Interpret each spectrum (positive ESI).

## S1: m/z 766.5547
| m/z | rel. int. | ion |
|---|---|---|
| 625.5322 | 999 | C38H74O4P+ |
| 626.5351 | 473 |  |
| 339.2968 | 453 |  |
| 184.0779 | 370 |  |
| 627.5389 | 107 |  |
| 203.1839 | 98 |  |
| 340.2993 | 96 |  |
| 265.2592 | 68 |  |
| 330.2856 | 68 |  |
| 185.0807 | 48 |  |
| 135.1199 | 44 |  |
Assignment: Best ion formula, uncertain: C40H81NO10P+. A better scan would help confirm this. It comes off at 12.1 min.

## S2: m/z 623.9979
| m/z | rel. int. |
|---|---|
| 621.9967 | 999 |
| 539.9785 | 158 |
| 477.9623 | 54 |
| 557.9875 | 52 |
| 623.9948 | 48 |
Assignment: Reads as inorganic or metal-containing ion. It comes off at 13.4 min.

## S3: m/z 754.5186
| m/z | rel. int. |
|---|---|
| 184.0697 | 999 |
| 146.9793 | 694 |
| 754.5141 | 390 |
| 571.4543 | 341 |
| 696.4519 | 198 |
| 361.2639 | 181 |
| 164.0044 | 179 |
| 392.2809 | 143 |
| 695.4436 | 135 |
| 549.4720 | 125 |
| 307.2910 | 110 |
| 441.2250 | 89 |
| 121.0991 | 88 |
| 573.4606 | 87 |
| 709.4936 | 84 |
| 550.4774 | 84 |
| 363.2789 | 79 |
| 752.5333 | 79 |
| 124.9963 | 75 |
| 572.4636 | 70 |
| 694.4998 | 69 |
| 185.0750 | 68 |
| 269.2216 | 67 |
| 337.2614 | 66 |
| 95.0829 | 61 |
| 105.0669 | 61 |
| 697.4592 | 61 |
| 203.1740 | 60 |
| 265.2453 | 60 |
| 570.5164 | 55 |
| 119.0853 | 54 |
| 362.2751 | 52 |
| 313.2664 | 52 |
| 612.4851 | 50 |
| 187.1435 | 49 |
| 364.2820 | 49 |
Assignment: Mass differences fit C3H9N to 695.4436. Fragments with one fitting formula: 119.0853 C9H11+. Formula: undetermined. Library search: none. It comes off at 12.0 min.

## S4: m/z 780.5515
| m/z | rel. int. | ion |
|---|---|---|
| 184.0739 | 999 |  |
| 146.9823 | 647 | C2H5NaO4P+ |
| 597.4852 | 394 |  |
| 780.5502 | 383 | C42H80NNaO8P+ precursor |
| 721.4764 | 315 | C39H71NaO8P+ (loss of C3H9N) |
| 575.5027 | 179 |  |
| 598.4871 | 162 |  |
| 722.4798 | 138 |  |
| 576.5048 | 83 |  |
| 465.2359 | 47 | C23H39NaO6P+ |
| 185.0769 | 44 |  |
Assignment: Best ion formula, uncertain: C42H80NNaO8P+. It comes off at 12.2 min.

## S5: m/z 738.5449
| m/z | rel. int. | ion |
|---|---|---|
| 361.2757 | 999 | C26H35N+• |
| 362.2745 | 432 |  |
| 184.0762 | 426 | C12H10NO+ |
| 601.5215 | 409 | C39H69O4+ |
| 378.2741 | 317 |  |
| 119.0866 | 262 |  |
| 597.5227 | 254 | C40H69O3+ |
| 164.0097 | 248 | C4H7NO4P+ |
| 599.5038 | 218 | C39H67O4+ |
| 121.1015 | 208 | C9H13+ |
| 293.2881 | 196 |  |
| 172.1184 | 193 |  |
| 123.1193 | 185 |  |
| 203.1788 | 182 | C15H23+ |
| 185.0765 | 178 |  |
| 131.0905 | 165 |  |
| 145.1021 | 161 |  |
| 280.2991 | 155 | C19H38N+ |
| 330.2797 | 149 | C22H36NO+ |
| 175.1445 | 144 |  |
| 129.0570 | 135 | C9H7N+• |
| 147.1534 | 132 |  |
| 337.1268 | 127 |  |
| 339.2873 | 123 |  |
| 171.1180 | 113 |  |
| 344.3035 | 112 |  |
| 735.5261 | 112 |  |
| 174.8780 | 110 |  |
| 337.2327 | 110 |  |
| 379.2875 | 106 | C26H37NO+• |
| 156.1830 | 103 |  |
| 157.0958 | 103 |  |
| 161.1396 | 103 |  |
| 270.2325 | 101 |  |
| 143.0909 | 98 |  |
| 599.5605 | 98 |  |
Assignment: Best ion formula, uncertain: C42H77NO7P+. Class: Glycerophospholipids. It comes off at 12.5 min.

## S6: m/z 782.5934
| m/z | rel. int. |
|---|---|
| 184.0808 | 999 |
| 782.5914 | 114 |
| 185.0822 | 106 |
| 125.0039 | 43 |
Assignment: Best ion formula, uncertain: C45H83NO7P+. What was isolated is the M+2 isotope of that ion. It comes off at 12.1 min.

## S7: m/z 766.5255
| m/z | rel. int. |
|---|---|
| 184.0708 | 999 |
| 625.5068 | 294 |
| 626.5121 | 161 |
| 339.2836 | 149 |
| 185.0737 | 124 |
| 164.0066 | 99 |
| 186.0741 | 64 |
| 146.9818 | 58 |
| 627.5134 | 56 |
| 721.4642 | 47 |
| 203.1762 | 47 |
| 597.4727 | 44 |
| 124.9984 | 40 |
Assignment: Best ion formula, uncertain: C43H75NO8P+. What was isolated is the M+2 isotope of that ion. It comes off at 12.2 min.

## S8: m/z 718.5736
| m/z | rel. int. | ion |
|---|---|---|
| 577.5461 | 999 |  |
| 578.5491 | 430 |  |
| 184.0826 | 113 |  |
| 579.5544 | 97 |  |
| 265.2653 | 87 |  |
| 239.2485 | 79 |  |
| 308.3098 | 71 |  |
| 109.1075 | 42 |  |
| 339.3056 | 40 | C25H39+ |
Assignment: Likely the lipid PC O-32:1 (C40H80NO7P, [M+H]+). A better scan would help confirm this. It comes off at 12.6 min.

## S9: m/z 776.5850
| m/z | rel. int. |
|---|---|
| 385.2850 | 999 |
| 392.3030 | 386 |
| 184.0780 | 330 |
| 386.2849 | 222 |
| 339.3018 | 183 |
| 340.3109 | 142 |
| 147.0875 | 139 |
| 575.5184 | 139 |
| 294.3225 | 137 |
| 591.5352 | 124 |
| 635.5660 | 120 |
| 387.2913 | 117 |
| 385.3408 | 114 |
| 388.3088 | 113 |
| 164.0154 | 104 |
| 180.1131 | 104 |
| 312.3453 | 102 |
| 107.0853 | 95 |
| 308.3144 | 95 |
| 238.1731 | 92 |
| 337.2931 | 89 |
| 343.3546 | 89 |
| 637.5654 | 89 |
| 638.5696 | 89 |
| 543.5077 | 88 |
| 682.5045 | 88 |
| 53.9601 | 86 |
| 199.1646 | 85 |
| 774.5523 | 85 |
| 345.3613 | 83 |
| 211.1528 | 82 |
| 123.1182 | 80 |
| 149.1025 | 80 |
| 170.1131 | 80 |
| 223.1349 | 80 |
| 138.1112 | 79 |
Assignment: Mass differences fit C2H8NO4P to 635.5660. Fragments with one fitting formula: 107.0853 C8H11+. Formula: undetermined. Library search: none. It comes off at 12.8 min.

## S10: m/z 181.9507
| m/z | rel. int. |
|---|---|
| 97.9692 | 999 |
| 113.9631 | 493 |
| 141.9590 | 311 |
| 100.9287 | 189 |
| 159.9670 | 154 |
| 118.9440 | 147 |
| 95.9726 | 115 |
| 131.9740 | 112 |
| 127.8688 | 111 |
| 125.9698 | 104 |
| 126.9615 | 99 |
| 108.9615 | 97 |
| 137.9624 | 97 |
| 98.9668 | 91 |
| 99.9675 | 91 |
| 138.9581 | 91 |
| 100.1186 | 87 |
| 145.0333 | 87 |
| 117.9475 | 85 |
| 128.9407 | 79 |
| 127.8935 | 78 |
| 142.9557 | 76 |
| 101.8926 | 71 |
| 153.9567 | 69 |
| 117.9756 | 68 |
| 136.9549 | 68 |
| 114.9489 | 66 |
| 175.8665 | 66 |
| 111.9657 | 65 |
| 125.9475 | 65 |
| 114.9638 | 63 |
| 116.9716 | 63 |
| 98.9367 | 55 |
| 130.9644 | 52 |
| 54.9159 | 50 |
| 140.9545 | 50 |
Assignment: Reads as inorganic or metal-containing ion. It comes off at 16.6 min.

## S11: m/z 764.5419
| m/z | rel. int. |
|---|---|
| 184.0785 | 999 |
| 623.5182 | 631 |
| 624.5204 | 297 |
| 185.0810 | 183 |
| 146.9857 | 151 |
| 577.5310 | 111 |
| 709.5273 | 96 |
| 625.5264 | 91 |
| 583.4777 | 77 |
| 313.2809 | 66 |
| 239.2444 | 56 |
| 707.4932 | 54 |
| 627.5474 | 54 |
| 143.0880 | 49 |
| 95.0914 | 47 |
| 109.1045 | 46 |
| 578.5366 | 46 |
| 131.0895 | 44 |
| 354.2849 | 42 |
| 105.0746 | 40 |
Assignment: Best ion formula, uncertain: C40H79NO10P+. A better scan would help confirm this. It comes off at 11.8 min.

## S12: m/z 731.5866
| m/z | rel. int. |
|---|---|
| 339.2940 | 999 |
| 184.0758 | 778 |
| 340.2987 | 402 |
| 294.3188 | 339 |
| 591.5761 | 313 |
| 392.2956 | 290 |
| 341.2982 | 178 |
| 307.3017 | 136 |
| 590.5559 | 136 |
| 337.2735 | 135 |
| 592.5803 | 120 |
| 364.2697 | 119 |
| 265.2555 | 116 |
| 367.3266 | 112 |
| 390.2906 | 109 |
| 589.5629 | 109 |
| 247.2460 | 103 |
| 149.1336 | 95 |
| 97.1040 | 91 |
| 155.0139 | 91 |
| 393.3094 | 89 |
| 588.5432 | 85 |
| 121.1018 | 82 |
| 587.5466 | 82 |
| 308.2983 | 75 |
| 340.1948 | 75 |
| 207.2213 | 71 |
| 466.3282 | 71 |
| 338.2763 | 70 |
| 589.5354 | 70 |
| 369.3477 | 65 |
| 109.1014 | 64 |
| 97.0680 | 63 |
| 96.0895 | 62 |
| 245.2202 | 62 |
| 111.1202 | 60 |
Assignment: Fragments with one fitting formula: 121.1018 C9H13+, 109.1014 C8H13+. Formula: undetermined. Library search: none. It comes off at 12.6 min.

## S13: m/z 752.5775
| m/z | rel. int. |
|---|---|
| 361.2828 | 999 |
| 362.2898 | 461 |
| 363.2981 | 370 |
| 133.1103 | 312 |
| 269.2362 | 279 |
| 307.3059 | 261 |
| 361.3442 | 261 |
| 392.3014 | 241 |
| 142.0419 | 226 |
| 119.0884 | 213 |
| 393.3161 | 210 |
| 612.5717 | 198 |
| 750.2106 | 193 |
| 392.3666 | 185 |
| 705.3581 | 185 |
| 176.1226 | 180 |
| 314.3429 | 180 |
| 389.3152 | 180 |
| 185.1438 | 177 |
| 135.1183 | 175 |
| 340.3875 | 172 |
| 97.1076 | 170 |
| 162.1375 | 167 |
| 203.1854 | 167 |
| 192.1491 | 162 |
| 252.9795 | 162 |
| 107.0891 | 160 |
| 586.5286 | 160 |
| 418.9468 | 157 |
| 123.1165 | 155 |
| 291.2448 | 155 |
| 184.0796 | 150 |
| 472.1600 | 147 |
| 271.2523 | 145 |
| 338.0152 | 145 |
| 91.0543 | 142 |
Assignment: Fragments with one fitting formula: 123.1165 C9H15+, 91.0543 C7H7+. Formula: undetermined. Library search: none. It comes off at 13.0 min.

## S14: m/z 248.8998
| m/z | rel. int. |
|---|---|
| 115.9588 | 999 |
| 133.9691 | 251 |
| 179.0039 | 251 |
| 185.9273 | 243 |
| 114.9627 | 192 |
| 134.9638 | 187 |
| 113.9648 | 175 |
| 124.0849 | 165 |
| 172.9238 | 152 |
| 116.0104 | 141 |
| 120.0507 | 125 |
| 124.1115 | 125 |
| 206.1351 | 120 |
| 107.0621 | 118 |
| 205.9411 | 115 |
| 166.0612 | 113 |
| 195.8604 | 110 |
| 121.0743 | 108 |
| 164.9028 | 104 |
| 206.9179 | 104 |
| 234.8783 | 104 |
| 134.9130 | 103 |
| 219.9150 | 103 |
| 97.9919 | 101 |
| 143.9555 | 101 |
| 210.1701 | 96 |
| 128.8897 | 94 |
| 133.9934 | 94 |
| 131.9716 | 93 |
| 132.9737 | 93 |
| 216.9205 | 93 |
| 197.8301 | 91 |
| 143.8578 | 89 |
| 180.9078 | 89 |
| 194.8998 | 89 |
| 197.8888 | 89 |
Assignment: Reads as inorganic or metal-containing ion. It comes off at 17.0 min.

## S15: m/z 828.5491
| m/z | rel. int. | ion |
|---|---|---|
| 184.0738 | 999 | C5H15NO4P+ |
| 828.5504 | 248 | C48H79NO8P+ precursor |
| 645.4846 | 189 |  |
| 769.4771 | 139 | C45H70O8P+ (loss of C3H9N) |
| 146.9810 | 138 |  |
| 185.0780 | 118 |  |
| 646.4873 | 99 |  |
| 770.4762 | 85 | C44H69NO8P+ (loss of C4H10) |
| 647.4973 | 82 |  |
| 648.5045 | 43 |  |
| 186.0776 | 41 |  |
Assignment: Best ion formula, uncertain: C48H79NO8P+. Class: Glycerophospholipids. It comes off at 12.0 min.

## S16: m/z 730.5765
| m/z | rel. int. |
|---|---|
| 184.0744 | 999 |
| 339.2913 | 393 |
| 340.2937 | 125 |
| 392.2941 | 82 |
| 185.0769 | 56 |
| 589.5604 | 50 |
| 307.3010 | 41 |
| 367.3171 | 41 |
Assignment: Composition C41H81NO7P+; not identified further. A better scan would help confirm this. It comes off at 11.8 min.

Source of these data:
Sample origin: Homo sapiens
Acquired on: maXis
Method: organic extract, maXis
Material: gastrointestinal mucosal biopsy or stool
Dataset: Human dataset
